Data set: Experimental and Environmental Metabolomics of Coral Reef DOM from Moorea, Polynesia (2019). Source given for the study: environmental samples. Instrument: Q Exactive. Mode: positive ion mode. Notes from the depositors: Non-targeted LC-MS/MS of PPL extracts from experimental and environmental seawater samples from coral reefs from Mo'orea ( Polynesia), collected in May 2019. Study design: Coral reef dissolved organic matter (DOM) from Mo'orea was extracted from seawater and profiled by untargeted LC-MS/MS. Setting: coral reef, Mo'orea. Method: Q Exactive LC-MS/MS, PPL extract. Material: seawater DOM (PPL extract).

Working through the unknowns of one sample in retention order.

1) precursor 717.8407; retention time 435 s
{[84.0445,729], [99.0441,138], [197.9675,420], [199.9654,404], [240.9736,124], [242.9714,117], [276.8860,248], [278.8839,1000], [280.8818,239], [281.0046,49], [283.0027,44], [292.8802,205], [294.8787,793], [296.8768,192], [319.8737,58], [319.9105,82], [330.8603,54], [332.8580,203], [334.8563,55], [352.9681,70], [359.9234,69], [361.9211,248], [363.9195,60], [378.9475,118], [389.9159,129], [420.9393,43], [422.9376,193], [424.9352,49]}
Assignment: By mass alone: 99.0441 C5H7O2+, 84.0445 C4H6NO+. No confident formula. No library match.

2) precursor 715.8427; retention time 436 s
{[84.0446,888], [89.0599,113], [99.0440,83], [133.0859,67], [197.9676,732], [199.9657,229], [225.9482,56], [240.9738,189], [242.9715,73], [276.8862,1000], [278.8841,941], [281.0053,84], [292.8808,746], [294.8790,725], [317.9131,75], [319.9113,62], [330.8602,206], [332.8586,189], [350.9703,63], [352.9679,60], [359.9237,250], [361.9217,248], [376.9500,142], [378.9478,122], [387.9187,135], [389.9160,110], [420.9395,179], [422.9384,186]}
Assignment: By mass alone: 133.0859 C6H13O3+, 99.0440 C5H7O2+, 89.0599 C4H9O2+, 84.0446 C4H6NO+. No confident formula. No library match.

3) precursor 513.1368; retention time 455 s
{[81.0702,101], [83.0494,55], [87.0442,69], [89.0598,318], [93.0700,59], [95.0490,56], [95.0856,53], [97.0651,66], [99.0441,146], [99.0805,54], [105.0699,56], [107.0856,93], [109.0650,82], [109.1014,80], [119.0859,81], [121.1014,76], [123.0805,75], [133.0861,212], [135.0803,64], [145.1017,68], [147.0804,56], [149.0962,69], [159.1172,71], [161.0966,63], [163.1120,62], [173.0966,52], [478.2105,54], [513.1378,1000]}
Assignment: [M+Na]+ of C24H26O11; a weak lead is O=C(OCCO)c1ccc(C(=O)OCCOC(=O)c2ccc(C(=O)OCCOCCO)cc2)cc1 or something close to it. Likely class: Carboxylic acids and derivatives. This ion alone may not settle the call.
Fragment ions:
513.1378 precursor
173.0966 C12H13O+
163.1120 C11H15O+
161.0966 C11H13O+
159.1172 C12H15+
149.0962 C10H13O+
147.0804 C10H11O+
145.1017 C11H13+
135.0803 C9H11O+
133.0861 C6H13O3+
123.0805 C8H11O+
121.1014 C9H13+
119.0859 C9H11+
109.1014 C8H13+
109.0650 C7H9O+
107.0856 C8H11+
105.0699 C8H9+
99.0805 C6H11O+
99.0441 C5H7O2+
97.0651 C6H9O+
95.0856 C7H11+
95.0490 C6H7O+
93.0700 C7H9+
89.0598 C4H9O2+
87.0442 C4H7O2+
83.0494 C5H7O+
81.0702 C6H9+

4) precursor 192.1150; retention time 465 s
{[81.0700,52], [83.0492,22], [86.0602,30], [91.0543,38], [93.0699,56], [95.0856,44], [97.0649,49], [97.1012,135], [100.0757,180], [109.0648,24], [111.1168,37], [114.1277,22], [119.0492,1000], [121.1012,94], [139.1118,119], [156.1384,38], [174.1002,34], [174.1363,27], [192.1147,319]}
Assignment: By mass alone: 139.1118 C9H15O+, 121.1012 C9H13+, 100.0757 C5H10NO+, 97.1012 C7H13+, 93.0699 C7H9+, 81.0700 C6H9+. No confident formula. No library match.

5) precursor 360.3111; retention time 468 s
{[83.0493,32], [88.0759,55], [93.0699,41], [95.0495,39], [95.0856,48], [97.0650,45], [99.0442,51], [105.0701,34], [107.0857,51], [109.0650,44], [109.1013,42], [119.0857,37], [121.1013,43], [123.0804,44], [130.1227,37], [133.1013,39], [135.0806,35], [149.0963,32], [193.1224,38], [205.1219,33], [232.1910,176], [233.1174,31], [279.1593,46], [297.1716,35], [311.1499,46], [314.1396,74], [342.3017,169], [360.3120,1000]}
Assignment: Ion formula probably C20H42NO4+.
Fragment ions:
360.3120 precursor
232.1910 C12H26NO3+
193.1224 C12H17O2+
149.0963 C10H13O+
135.0806 C9H11O+
133.1013 C10H13+
130.1227 C7H16NO+
123.0804 C8H11O+
121.1013 C9H13+
119.0857 C9H11+
109.1013 C8H13+
109.0650 C7H9O+
107.0857 C8H11+
105.0701 C8H9+
99.0442 C5H7O2+
97.0650 C6H9O+
95.0856 C7H11+
95.0495 C6H7O+
93.0699 C7H9+
88.0759 C4H10NO+
83.0493 C5H7O+

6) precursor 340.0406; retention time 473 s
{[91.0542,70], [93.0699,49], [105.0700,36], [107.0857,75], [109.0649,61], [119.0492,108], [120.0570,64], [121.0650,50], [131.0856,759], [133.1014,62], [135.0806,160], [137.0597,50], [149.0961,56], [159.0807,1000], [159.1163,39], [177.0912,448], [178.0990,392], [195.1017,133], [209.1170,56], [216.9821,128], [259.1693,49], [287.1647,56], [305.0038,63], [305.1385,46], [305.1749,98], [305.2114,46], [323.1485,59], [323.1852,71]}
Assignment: By mass alone: 137.0597 C8H9O2+, 135.0806 C9H11O+, 133.1014 C10H13+, 131.0856 C10H11+, 109.0649 C7H9O+, 107.0857 C8H11+, 91.0542 C7H7+. Tentative formulas, best first: C15H15ClNO4S+ 0.42. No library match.

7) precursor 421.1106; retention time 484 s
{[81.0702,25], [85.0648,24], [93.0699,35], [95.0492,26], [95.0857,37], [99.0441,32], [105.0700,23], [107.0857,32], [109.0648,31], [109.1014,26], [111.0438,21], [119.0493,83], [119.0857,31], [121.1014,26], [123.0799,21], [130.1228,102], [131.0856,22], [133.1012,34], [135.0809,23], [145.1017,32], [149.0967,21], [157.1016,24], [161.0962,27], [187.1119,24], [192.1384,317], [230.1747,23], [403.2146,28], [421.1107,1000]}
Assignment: The ion is C18H22NaO10+. This ion alone may not settle the call.

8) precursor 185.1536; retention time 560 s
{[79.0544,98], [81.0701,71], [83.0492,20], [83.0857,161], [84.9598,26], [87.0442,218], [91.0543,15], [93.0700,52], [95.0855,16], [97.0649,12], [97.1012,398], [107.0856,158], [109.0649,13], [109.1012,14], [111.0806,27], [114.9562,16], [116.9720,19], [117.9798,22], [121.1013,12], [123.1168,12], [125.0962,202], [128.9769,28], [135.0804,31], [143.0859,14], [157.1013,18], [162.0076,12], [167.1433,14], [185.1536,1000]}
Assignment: Likely formula C11H20O2 ([M+H]+, ion C11H21O2+).
Fragment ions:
185.1536 precursor
125.0962 C8H13O+ (loss of C3H8O)
111.0806 C7H11O+ (loss of C4H10O)
107.0856 C8H11+ (loss of C3H10O2)
97.1012 C7H13+ (loss of C4H8O2)
95.0855 C7H11+ (loss of C4H10O2)
93.0700 C7H9+ (loss of C4H12O2)
87.0442 C4H7O2+ (loss of C7H14)
83.0857 C6H11+
83.0492 C5H7O+
81.0701 C6H9+
79.0544 C6H7+

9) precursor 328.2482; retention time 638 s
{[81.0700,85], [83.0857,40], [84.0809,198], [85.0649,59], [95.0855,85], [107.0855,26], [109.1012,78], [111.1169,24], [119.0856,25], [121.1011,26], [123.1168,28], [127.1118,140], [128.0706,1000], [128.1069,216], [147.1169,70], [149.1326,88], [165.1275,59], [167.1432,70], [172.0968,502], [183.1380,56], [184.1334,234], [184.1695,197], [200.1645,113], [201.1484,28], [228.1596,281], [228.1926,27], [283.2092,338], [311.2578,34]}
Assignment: Likely formula C18H33NO4 ([M+H]+, ion C18H34NO4+).
Fragment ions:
228.1596 C12H22NO3+
200.1645 C11H22NO2+
184.1695 C11H22NO+
184.1334 C10H18NO2+
183.1380 C11H19O2+
172.0968 C8H14NO3+
167.1432 C11H19O+
165.1275 C11H17O+
149.1326 C11H17+
147.1169 C11H15+
128.1069 C7H14NO+
128.0706 C6H10NO2+
127.1118 C8H15O+
109.1012 C8H13+
95.0855 C7H11+
85.0649 C5H9O+
84.0809 C5H10N+
83.0857 C6H11+
81.0700 C6H9+
